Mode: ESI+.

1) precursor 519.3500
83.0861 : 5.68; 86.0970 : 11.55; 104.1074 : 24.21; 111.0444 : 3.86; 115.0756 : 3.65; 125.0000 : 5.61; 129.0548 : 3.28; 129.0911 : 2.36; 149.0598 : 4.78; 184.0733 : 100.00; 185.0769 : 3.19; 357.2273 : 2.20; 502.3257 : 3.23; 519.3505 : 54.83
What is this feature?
Small ions: 104.1074 C5H14NO+, 86.0970 C5H12N+, 83.0861 C6H11+. Commonly read as 104.1074 (choline), though other structures fit. Retention 304 s.

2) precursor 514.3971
81.0705 : 5.64 <C6H9+>; 83.0861 : 5.43 <C6H11+>; 85.1017 : 20.09 <C6H13+>; 87.0446 : 6.77 <C4H7O2+>; 89.0603 : 100.00 <C4H9O2+>; 90.0636 : 5.56; 107.0859 : 5.89 <C8H11+>; 117.0913 : 5.76 <C6H13O2+>; 125.0962 : 5.83; 133.0860 : 56.01; 177.1122 : 16.86 <C8H17O4+>; 215.2004 : 10.27 <C13H27O2+>; 259.2266 : 5.90 <C15H31O3+>; 497.3693 : 10.33 <C25H53O9+ (NH3 lost)>
Annotation?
Tentatively CCCCCCCCCOCCOCCOCCOCCOCCOCCOCCOCCO (C25H52O9, [M+NH4]+). Likely class: Organooxygen compounds. Retention 304 s.
Ranked candidates for C25H52O9 [M+NH4]+: CCCCCCCCCOCCOCCOCCOCCOCCOCCOCCOCCO (0.61); not listed (0.39)

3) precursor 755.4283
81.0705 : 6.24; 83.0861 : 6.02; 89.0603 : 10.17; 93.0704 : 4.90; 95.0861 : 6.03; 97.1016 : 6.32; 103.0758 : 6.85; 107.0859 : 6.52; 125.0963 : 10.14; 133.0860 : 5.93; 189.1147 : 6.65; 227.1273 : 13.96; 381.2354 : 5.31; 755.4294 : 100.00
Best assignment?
Small ions: 107.0859 C8H11+, 103.0758 C5H11O2+, 97.1016 C7H13+, 95.0861 C7H11+, 93.0704 C7H9+, 89.0603 C4H9O2+, 83.0861 C6H11+, 81.0705 C6H9+. Commonly read as 89.0603 (polyethylene glycol unit), though other structures fit. Retention 304 s.

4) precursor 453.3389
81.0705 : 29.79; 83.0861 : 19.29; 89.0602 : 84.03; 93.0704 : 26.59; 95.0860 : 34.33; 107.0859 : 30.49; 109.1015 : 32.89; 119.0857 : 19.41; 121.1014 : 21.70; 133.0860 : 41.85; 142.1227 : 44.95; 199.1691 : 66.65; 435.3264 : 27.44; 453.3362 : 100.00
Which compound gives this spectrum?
Small ions: 142.1227 C8H16NO+, 121.1014 C9H13+, 119.0857 C9H11+, 109.1015 C8H13+, 107.0859 C8H11+, 95.0860 C7H11+, 93.0704 C7H9+, 89.0602 C4H9O2+, 83.0861 C6H11+, 81.0705 C6H9+. Commonly read as 89.0602 (polyethylene glycol unit), though other structures fit. Retention 304 s.

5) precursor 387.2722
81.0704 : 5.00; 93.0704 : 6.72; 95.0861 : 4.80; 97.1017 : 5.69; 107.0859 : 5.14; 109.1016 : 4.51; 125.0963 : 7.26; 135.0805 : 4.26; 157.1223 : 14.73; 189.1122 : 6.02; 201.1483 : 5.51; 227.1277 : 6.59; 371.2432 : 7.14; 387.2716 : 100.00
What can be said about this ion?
Small ions: 157.1223 C9H17O2+, 109.1016 C8H13+, 107.0859 C8H11+, 97.1017 C7H13+, 95.0861 C7H11+, 93.0704 C7H9+, 81.0704 C6H9+. Ranked ion formulas (unconfirmed): C21H39O6+ (score 0.40, explains 96%). Retention 305 s.

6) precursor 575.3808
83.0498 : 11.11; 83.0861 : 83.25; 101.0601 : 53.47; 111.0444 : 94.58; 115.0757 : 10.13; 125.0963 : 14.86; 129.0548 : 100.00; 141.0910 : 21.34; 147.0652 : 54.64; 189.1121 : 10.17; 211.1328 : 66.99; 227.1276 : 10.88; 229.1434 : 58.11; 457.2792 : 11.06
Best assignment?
Small ions: 141.0910 C8H13O2+, 129.0548 C6H9O3+, 115.0757 C6H11O2+, 111.0444 C6H7O2+, 101.0601 C5H9O2+, 83.0861 C6H11+, 83.0498 C5H7O+. Ranked ion formulas (unconfirmed): C30H55O10+ (score 0.14, explains 89%); C31H51N4O6+ (score 0.08, explains 88%). Retention 305 s.

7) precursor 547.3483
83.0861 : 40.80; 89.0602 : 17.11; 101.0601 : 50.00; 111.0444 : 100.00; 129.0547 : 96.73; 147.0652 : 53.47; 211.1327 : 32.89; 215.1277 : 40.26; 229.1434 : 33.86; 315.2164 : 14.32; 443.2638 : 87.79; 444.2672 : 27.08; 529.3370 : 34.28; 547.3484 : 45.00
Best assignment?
Losses from the precursor: H2O to 529.3370. Ranked ion formulas (unconfirmed): C28H51O10+ (score 0.75, explains 92%); C29H47N4O6+ (score 0.24, explains 92%). If right, neutral C28H50O10, [M+H]+. Assuming C28H51O10+: fragment formulas: 529.3370 C28H49O9+, 443.2638 C23H39O8+, 315.2164 C17H31O5+, 229.1434 C12H21O4+, 215.1277 C11H19O4+, 211.1327 C12H19O3+, 147.0652 C6H11O4+, 129.0547 C6H9O3+, 111.0444 C6H7O2+, 101.0601 C5H9O2+, 89.0602 C4H9O2+, 83.0861 C6H11+. Retention 306 s.

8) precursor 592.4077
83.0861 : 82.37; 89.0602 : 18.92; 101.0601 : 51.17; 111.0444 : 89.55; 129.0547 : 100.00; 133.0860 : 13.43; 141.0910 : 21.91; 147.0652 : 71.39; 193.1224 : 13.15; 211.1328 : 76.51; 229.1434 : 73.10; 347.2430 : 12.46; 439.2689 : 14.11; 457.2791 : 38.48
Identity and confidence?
Small ions: 141.0910 C8H13O2+, 129.0547 C6H9O3+, 111.0444 C6H7O2+, 101.0601 C5H9O2+, 89.0602 C4H9O2+, 83.0861 C6H11+. Commonly read as 89.0602 (polyethylene glycol unit), though other structures fit. Retention 306 s.

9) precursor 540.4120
81.0705 : 17.55 <C6H9+>; 89.0602 : 20.21 <C4H9O2+>; 97.1016 : 12.49 <C7H13+>; 99.0809 : 31.03 <C6H11O+>; 107.0859 : 12.77 <C8H11+>; 109.1015 : 13.92 <C8H13+>; 115.0756 : 25.02 <C6H11O2+>; 117.0912 : 13.51 <C6H13O2+>; 125.0962 : 20.31; 133.0861 : 12.54; 157.1223 : 79.30 <C9H17O2+>; 189.1122 : 12.99 <C9H17O4+>; 199.1691 : 100.00 <C12H23O2+>; 227.1273 : 10.53 <C12H19O4+>
Best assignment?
Best ion formula, uncertain: C27H58NO9+. Another ion of the same compound would help confirm this. Retention 306 s.

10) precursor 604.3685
83.0861 : 41.36 <C6H11+>; 89.0602 : 32.62 <C4H9O2+>; 97.1016 : 36.52 <C7H13+>; 109.1016 : 24.37 <C8H13+>; 111.0444 : 44.17 <C6H7O2+>; 125.0963 : 59.81; 129.0547 : 39.16 <C6H9O3+>; 147.0652 : 25.32 <C6H11O4+>; 189.1121 : 55.27 <C9H17O4+>; 215.1276 : 24.05 <C11H19O4+>; 227.1277 : 100.00 <C12H19O4+>; 397.2219 : 25.90 <C21H33O7+>; 399.2374 : 46.19 <C21H35O7+>; 569.3314 : 23.29 <C30H49O10+ (H2O + NH3 lost)>
What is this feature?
Best ion formula, uncertain: C30H54NO11+. Retention 306 s.

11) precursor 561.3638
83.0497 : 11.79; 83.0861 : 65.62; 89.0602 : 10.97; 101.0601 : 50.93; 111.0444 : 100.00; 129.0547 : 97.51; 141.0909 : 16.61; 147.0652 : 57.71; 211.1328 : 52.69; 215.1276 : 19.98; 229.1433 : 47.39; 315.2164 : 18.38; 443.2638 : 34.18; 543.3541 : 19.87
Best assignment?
Losses from the precursor: H2O to 543.3541. Ranked ion formulas (unconfirmed): C29H53O10+ (score 0.72, explains 91%); C30H49N4O6+ (score 0.24, explains 95%). If right, neutral C29H52O10, [M+H]+. Assuming C29H53O10+: fragment formulas: 543.3541 C29H51O9+, 443.2638 C23H39O8+, 315.2164 C17H31O5+, 229.1433 C12H21O4+, 215.1276 C11H19O4+, 211.1328 C12H19O3+, 147.0652 C6H11O4+, 141.0909 C8H13O2+, 129.0547 C6H9O3+, 111.0444 C6H7O2+, 101.0601 C5H9O2+, 89.0602 C4H9O2+, 83.0861 C6H11+, 83.0497 C5H7O+. Retention 306 s.

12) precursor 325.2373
81.0705 : 82.91 <C6H9+>; 83.0861 : 36.30 <C6H11+>; 93.0703 : 48.34 <C7H9+>; 95.0860 : 100.00 <C7H11+>; 97.0652 : 31.03 <C6H9O+>; 107.0858 : 34.18 <C8H11+>; 109.1015 : 35.38 <C8H13+>; 119.0341 : 61.91 <C4H7O4+>; 121.1013 : 46.97 <C9H13+>; 129.0547 : 62.70 <C6H9O3+>; 135.1169 : 28.74 <C10H15+>; 155.1429 : 25.85 <C10H19O+>; 209.1898 : 30.49 <C14H25O+>; 325.2372 : 41.70 <precursor>
Annotation?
A weak lead: MG 16:3, C19H32O4, [M+H]+. Retention 307 s.

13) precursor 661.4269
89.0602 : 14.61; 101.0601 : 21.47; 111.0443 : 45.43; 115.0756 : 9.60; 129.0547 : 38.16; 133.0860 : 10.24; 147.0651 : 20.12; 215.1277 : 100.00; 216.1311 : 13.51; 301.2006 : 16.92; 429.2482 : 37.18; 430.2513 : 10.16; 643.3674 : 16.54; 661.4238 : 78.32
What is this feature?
Small ions: 129.0547 C6H9O3+, 115.0756 C6H11O2+, 111.0443 C6H7O2+, 101.0601 C5H9O2+, 89.0602 C4H9O2+. Retention 307 s.

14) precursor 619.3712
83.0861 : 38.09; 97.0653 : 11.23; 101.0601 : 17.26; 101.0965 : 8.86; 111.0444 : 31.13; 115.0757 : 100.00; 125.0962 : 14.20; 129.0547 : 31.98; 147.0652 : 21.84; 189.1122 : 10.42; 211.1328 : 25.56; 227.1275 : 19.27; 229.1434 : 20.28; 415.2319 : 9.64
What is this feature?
Small ions: 129.0547 C6H9O3+, 115.0757 C6H11O2+, 111.0444 C6H7O2+, 101.0965 C6H13O+, 101.0601 C5H9O2+, 97.0653 C6H9O+, 83.0861 C6H11+. Ranked ion formulas (unconfirmed): C31H55O12+ (score 0.14, explains 97%). Retention 307 s.

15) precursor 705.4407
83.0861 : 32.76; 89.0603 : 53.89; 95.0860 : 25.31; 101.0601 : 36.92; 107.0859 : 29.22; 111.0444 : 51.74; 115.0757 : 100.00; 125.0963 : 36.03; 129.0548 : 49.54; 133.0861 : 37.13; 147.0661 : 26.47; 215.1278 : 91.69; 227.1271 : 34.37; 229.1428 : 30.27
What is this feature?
Small ions: 129.0548 C6H9O3+, 115.0757 C6H11O2+, 111.0444 C6H7O2+, 107.0859 C8H11+, 101.0601 C5H9O2+, 95.0860 C7H11+, 89.0603 C4H9O2+, 83.0861 C6H11+. Commonly read as 89.0603 (polyethylene glycol unit), though other structures fit. Retention 308 s.

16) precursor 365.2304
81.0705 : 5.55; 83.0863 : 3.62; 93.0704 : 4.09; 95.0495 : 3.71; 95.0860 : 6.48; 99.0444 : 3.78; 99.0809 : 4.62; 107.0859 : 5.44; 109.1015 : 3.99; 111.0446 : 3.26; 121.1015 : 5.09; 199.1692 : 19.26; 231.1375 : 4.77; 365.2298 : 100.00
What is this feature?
Small ions: 121.1015 C9H13+, 111.0446 C6H7O2+, 109.1015 C8H13+, 107.0859 C8H11+, 99.0809 C6H11O+, 99.0444 C5H7O2+, 95.0860 C7H11+, 95.0495 C6H7O+, 93.0704 C7H9+, 83.0863 C6H11+, 81.0705 C6H9+. Ranked ion formulas (unconfirmed): C21H33O5+ (score 0.43, explains 96%). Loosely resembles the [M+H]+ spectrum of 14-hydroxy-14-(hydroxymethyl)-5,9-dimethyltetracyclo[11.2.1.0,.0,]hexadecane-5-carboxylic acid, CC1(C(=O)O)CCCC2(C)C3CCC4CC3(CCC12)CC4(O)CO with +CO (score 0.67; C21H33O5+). Retention 308 s.

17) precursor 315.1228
81.0704 : 1.89; 95.0495 : 1.44; 95.0860 : 1.70; 98.0969 : 1.10; 105.0339 : 19.51 <C7H5O+>; 106.0372 : 1.80; 116.1073 : 1.25; 134.1177 : 1.88; 149.0597 : 100.00 <C9H9O2+>; 150.0630 : 11.43; 187.1117 : 10.76 <C13H15O+>; 188.1151 : 1.66; 298.2741 : 1.42
Which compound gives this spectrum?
Likely Diethylene glycol dibenzoate, O=C(OCCOCCOC(=O)c1ccccc1)c1ccccc1 or a close isomer (C18H18O5, [M+H]+). Retention 309 s.
Ranked candidates for C18H18O5 [M+H]+: Diethylene glycol dibenzoate, O=C(OCCOCCOC(=O)c1ccccc1)c1ccccc1 (0.42); not listed (0.58)

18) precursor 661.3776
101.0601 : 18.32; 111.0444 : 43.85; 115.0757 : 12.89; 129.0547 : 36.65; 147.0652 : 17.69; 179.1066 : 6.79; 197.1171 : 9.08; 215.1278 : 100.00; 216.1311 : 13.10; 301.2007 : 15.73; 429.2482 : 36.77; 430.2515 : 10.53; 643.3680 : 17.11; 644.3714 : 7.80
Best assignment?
Losses from the precursor: H2O to 643.3680. Small ions: 129.0547 C6H9O3+, 115.0757 C6H11O2+, 111.0444 C6H7O2+, 101.0601 C5H9O2+. Retention 309 s.

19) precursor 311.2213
81.0705 : 20.06 <C6H9+>; 90.0555 : 15.06; 93.0703 : 9.41 <C7H9+>; 95.0860 : 17.49 <C7H11+>; 97.1016 : 9.67 <C7H13+>; 99.0809 : 11.08 <C6H11O+>; 107.0859 : 9.67 <C8H11+>; 109.1015 : 12.49 <C8H13+>; 111.0443 : 8.70 <C6H7O2+>; 125.0962 : 8.91; 275.2003 : 10.72 <C18H27O2+ (2 H2O lost)>; 293.2108 : 100.00 <C18H29O3+ (H2O lost)>; 294.2142 : 23.11; 295.2262 : 9.78
What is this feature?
Likely formula C18H30O4 ([M+H]+, ion C18H31O4+). Retention 310 s.

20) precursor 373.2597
83.0861 : 19.59 <C6H11+>; 95.0860 : 6.37 <C7H11+>; 97.0652 : 14.20 <C6H9O+>; 101.0601 : 24.05 <C5H9O2+>; 111.0444 : 27.42 <C6H7O2+>; 115.0756 : 100.00 <C6H11O2+>; 116.0789 : 7.07; 129.0547 : 22.16 <C6H9O3+>; 147.0651 : 12.60 <C6H11O4+>; 191.1793 : 8.45 <C14H23+>; 209.1899 : 10.52 <C14H25O+>; 226.2162 : 6.23; 227.2035 : 8.95; 259.1538 : 9.45 <C13H23O5+>
Annotation?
Likely formula C20H36O6 ([M+H]+, ion C20H37O6+). A better scan would help confirm this. Retention 311 s.

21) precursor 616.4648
83.0861 : 4.50 <C6H11+>; 85.1017 : 18.84 <C6H13+>; 87.0446 : 11.04 <C4H7O2+>; 89.0602 : 100.00 <C4H9O2+>; 90.0635 : 4.57; 115.0757 : 3.36; 117.0913 : 6.10 <C6H13O2+>; 133.0860 : 57.62; 134.0893 : 4.28; 177.1121 : 17.71 <C8H17O4+>; 221.1381 : 4.07 <C10H21O5+>; 229.2160 : 3.93; 273.2426 : 3.21; 599.4379 : 3.74
Annotation?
Tentatively CCCCCCCCCCOCCOCCOCCOCCOCCOCCOCCOCCOCCOCCO or a related isomer (C30H62O11, [M+NH4]+). Retention 312 s.
Ranked candidates for C30H62O11 [M+NH4]+: CCCCCCCCCCOCCOCCOCCOCCOCCOCCOCCOCCOCCOCCO (0.59); not listed (0.41)

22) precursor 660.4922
83.0861 : 6.12 <C6H11+>; 85.1017 : 17.44 <C6H13+>; 87.0446 : 12.87 <C4H7O2+>; 89.0603 : 100.00 <C4H9O2+>; 107.0859 : 4.66 <C8H11+>; 111.0443 : 7.67 <C6H7O2+>; 115.0757 : 4.34 <C6H11O2+>; 117.0912 : 6.48 <C6H13O2+>; 125.0963 : 4.22; 129.0548 : 6.87 <C6H9O3+>; 133.0860 : 61.47; 177.1122 : 18.86 <C8H17O4+>; 215.1275 : 10.52 <C11H19O4+>; 429.2469 : 4.24
Which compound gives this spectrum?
Tentatively CCCCCCCCCCOCCOCCOCCOCCOCCOCCOCCOCCOCCOCCOCCO or a related isomer (C32H66O12, [M+NH4]+). Retention 313 s.
Ranked candidates for C32H66O12 [M+NH4]+: CCCCCCCCCCOCCOCCOCCOCCOCCOCCOCCOCCOCCOCCOCCO (0.56); not listed (0.44)

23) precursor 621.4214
81.0704 : 2.48 <C6H9+>; 83.0861 : 4.58 <C6H11+>; 87.0446 : 3.07 <C4H7O2+>; 89.0602 : 10.61 <C4H9O2+>; 95.0860 : 2.21 <C7H11+>; 101.0601 : 2.10 <C5H9O2+>; 107.0858 : 2.48 <C8H11+>; 111.0444 : 3.48 <C6H7O2+>; 115.0757 : 2.31 <C6H11O2+>; 121.0649 : 2.32 <C8H9O+>; 125.0962 : 2.22; 133.0861 : 5.63; 149.0235 : 2.42 <C8H5O3+>; 621.4186 : 100.00 <precursor>
What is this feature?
Likely formula C30H62O11 ([M+Na]+, ion C30H62NaO11+). Another ion of the same compound would help confirm this. Retention 313 s.

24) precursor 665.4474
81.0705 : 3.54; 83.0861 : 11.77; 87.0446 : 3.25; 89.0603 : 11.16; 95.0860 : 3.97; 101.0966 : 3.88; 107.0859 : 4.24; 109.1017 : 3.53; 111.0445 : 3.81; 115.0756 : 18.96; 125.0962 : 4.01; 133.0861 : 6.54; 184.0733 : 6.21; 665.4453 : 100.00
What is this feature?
Small ions: 115.0756 C6H11O2+, 111.0445 C6H7O2+, 109.1017 C8H13+, 107.0859 C8H11+, 101.0966 C6H13O+, 95.0860 C7H11+, 89.0603 C4H9O2+, 87.0446 C4H7O2+, 83.0861 C6H11+, 81.0705 C6H9+. Commonly read as 89.0603 (polyethylene glycol unit), though other structures fit. Ranked ion formulas (unconfirmed): C34H65O12+ (score 0.46, explains 100%). Retention 313 s.

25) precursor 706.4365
83.0861 : 51.56 <C6H11+>; 101.0601 : 42.94 <C5H9O2+>; 111.0444 : 100.00 <C6H7O2+>; 129.0547 : 92.68 <C6H9O3+>; 141.0909 : 14.65 <C8H13O2+>; 147.0651 : 41.58 <C6H11O4+>; 211.1327 : 52.29 <C12H19O3+>; 215.1276 : 27.81 <C11H19O4+>; 229.1433 : 55.37 <C12H21O4+>; 315.2166 : 12.88 <C17H31O5+>; 443.2638 : 42.24 <C23H39O8+>; 457.2791 : 18.70 <C24H41O8+>; 671.3995 : 46.12 <C35H59O12+ (H2O + NH3 lost)>; 672.4032 : 22.09
Annotation?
Best ion formula, uncertain: C35H64NO13+. Another ion of the same compound would help confirm this. Retention 314 s.

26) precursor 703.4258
83.0861 : 67.97 <C6H11+>; 89.0602 : 18.48 <C4H9O2+>; 101.0601 : 46.36 <C5H9O2+>; 111.0444 : 100.00 <C6H7O2+>; 115.0756 : 14.04 <C6H11O2+>; 129.0547 : 93.80 <C6H9O3+>; 133.0860 : 10.71; 141.0909 : 18.81 <C8H13O2+>; 147.0652 : 44.51 <C6H11O4+>; 193.1222 : 12.52 <C12H17O2+>; 211.1328 : 70.75 <C12H19O3+>; 229.1433 : 63.82 <C12H21O4+>; 439.2686 : 15.10 <C24H39O7+>; 457.2794 : 20.58 <C24H41O8+>
Annotation?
Best ion formula, uncertain: C36H63O13+. Another ion of the same compound would help confirm this. Retention 314 s.

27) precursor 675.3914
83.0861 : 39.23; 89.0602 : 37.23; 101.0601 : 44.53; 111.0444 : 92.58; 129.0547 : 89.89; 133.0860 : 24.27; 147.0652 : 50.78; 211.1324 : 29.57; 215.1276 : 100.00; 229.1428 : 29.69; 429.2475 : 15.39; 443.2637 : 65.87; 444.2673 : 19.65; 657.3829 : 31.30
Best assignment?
Losses from the precursor: H2O to 657.3829. Small ions: 129.0547 C6H9O3+, 111.0444 C6H7O2+, 101.0601 C5H9O2+, 89.0602 C4H9O2+, 83.0861 C6H11+. Commonly read as 89.0602 (polyethylene glycol unit), though other structures fit. Retention 314 s.

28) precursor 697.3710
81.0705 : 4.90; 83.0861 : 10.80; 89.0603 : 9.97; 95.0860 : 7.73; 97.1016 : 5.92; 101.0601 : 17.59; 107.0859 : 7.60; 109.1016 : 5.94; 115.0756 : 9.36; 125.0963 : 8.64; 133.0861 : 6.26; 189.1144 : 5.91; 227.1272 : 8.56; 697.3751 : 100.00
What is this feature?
Small ions: 115.0756 C6H11O2+, 109.1016 C8H13+, 107.0859 C8H11+, 101.0601 C5H9O2+, 97.1016 C7H13+, 95.0860 C7H11+, 89.0603 C4H9O2+, 83.0861 C6H11+, 81.0705 C6H9+. Commonly read as 89.0603 (polyethylene glycol unit), though other structures fit. Retention 314 s.

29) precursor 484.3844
83.0861 : 5.12 <C6H11+>; 85.1017 : 21.11 <C6H13+>; 87.0446 : 5.55 <C4H7O2+>; 89.0602 : 100.00 <C4H9O2+>; 90.0635 : 4.63; 117.0912 : 3.96; 121.0649 : 4.18 <C8H9O+>; 133.0860 : 62.40; 134.0894 : 4.05; 177.1121 : 18.20 <C8H17O4+>; 229.2162 : 5.44 <C14H29O2+>; 327.2010 : 11.69 <C14H31O8+>; 467.3595 : 9.97 <C24H51O8+ (NH3 lost)>; 468.3622 : 3.79
Best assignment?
Tentatively CCCCCCCCCCOCCOCCOCCOCCOCCOCCOCCO or a related isomer (C24H50O8, [M+NH4]+). Likely class: Organooxygen compounds. Retention 315 s.
Ranked candidates for C24H50O8 [M+NH4]+: CCCCCCCCCCOCCOCCOCCOCCOCCOCCOCCO (0.50); not listed (0.50)

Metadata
Listed for the study as a whole: Homo sapiens, environmental samples
Mass spectrometer: Orbitrap (Q-Exactive)
Study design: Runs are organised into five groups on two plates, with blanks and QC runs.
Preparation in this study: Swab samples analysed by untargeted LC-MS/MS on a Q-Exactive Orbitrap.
Material: swab
